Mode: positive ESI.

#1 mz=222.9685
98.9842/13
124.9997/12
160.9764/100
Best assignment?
Tentative composition C4H10Cl2O4P+. Likely class: Organic phosphoric acids and derivatives. Possibly formed in the source. Confidence 0.71. Retention time: 42.9 min.

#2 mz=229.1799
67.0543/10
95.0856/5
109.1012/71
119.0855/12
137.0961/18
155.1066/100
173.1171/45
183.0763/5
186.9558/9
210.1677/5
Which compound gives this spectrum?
Likely formula C13H24O3 ([M+H]+, ion C13H25O3+). Confidence 0.72. Retention time: 42.3 min.
Peak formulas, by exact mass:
m/z 67.0543 C5H7+
m/z 95.0856 C7H11+
m/z 109.1012 C8H13+
m/z 119.0855 C9H11+
m/z 155.1066 C9H15O2+ (C4H10O lost)
m/z 173.1171 C9H17O3+ (C4H8 lost)

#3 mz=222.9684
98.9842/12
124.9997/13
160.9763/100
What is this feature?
Tentative composition C4H10Cl2O4P+. Likely class: Organic phosphoric acids and derivatives. Possibly formed in the source. Confidence 0.71. Retention time: 41.6 min.

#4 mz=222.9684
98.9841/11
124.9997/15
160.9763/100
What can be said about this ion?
Tentative composition C4H10Cl2O4P+. Likely class: Organic phosphoric acids and derivatives. Possibly formed in the source. Confidence 0.71. Retention time: 40.8 min.

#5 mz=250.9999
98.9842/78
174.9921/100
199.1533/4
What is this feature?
Tentatively Bis-(1-chloro-2-propyl) phosphate, CC(CCl)OP(=O)(O)OC(C)CCl (C6H13Cl2O4P, [M+H]+). Likely class: Organic phosphoric acids and derivatives. A better scan would help confirm this. Confidence 0.64. Retention time: 42.5 min.
Structure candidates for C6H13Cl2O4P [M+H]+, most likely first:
Bis-(1-chloro-2-propyl) phosphate, CC(CCl)OP(=O)(O)OC(C)CCl 64%
not listed 36%

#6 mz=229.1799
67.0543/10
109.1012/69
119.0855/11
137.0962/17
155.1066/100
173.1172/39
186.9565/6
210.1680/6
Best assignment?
Likely formula C13H24O3 ([M+H]+, ion C13H25O3+). Confidence 0.72. Retention time: 40.6 min.
Peak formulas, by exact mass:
m/z 67.0543 C5H7+
m/z 109.1012 C8H13+
m/z 119.0855 C9H11+
m/z 155.1066 C9H15O2+ (C4H10O lost)
m/z 173.1172 C9H17O3+ (C4H8 lost)

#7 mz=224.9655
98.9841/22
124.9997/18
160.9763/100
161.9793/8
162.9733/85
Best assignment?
Likely inorganic or metal-containing ion. Confidence 0.80. Retention time: 43.5 min.

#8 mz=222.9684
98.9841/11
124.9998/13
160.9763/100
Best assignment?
Tentative composition C4H10Cl2O4P+. Likely class: Organic phosphoric acids and derivatives. Possibly formed in the source. Confidence 0.71. Retention time: 43.5 min.

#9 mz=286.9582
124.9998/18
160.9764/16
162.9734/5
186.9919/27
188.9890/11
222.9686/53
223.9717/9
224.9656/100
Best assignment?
Ion formula C6H13Cl3O4P+; adduct and structure open. What was isolated is the M+2 isotope of that ion. Confidence 0.91. Retention time: 41.7 min.

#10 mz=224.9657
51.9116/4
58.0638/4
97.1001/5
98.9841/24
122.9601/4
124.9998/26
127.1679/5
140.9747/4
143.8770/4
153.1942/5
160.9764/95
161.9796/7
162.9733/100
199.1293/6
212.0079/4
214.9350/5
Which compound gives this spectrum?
Likely inorganic or metal-containing ion. Confidence 0.80. Retention time: 40.4 min.

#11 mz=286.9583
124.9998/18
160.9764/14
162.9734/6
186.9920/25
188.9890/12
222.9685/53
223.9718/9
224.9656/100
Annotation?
Tentative composition C6H13Cl3O4P+. What was isolated is the M+2 isotope of that ion. Retention time: 41.2 min.

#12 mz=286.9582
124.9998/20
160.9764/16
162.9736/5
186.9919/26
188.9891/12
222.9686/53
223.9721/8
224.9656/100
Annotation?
Tentative composition C6H13Cl3O4P+. What was isolated is the M+2 isotope of that ion. Confidence 0.88. Retention time: 43.1 min.

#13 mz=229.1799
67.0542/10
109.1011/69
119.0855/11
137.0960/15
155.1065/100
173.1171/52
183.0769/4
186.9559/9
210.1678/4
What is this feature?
Likely formula C13H24O3 ([M+H]+, ion C13H25O3+). Confidence 0.72. Retention time: 41.1 min.
Peak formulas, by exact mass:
m/z 67.0542 C5H7+
m/z 109.1011 C8H13+
m/z 119.0855 C9H11+
m/z 155.1065 C9H15O2+ (C4H10O lost)
m/z 173.1171 C9H17O3+ (C4H8 lost)

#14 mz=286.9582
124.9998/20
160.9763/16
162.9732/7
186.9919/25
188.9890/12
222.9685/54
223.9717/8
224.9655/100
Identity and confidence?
Ion formula C6H13Cl3O4P+; adduct and structure open. What was isolated is the M+2 isotope of that ion. Confidence 0.91. Retention time: 42.1 min.

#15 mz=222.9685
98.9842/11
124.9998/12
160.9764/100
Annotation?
Tentative composition C4H10Cl2O4P+. Likely class: Organic phosphoric acids and derivatives. Possibly formed in the source. Confidence 0.71. Retention time: 41.1 min.

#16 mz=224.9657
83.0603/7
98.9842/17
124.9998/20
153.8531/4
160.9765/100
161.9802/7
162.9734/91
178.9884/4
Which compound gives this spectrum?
Likely inorganic or metal-containing ion. Confidence 0.80. Retention time: 43.2 min.

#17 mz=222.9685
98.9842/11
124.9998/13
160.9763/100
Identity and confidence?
Tentative composition C4H10Cl2O4P+. Likely class: Organic phosphoric acids and derivatives. Possibly formed in the source. Confidence 0.71. Retention time: 42.2 min.

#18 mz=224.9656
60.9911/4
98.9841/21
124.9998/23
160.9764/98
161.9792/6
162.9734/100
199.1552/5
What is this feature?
Likely inorganic or metal-containing ion. Confidence 0.80. Retention time: 41.9 min.

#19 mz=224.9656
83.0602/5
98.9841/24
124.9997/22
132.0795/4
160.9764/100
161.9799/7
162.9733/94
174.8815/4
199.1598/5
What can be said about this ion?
Likely inorganic or metal-containing ion. Confidence 0.80. Retention time: 42.6 min.

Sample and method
Source: Fucus serratus
Instrument: LTQ Orbitrap
Sample: extract: ethyl acetate; material: seaweed tissue extract
Study: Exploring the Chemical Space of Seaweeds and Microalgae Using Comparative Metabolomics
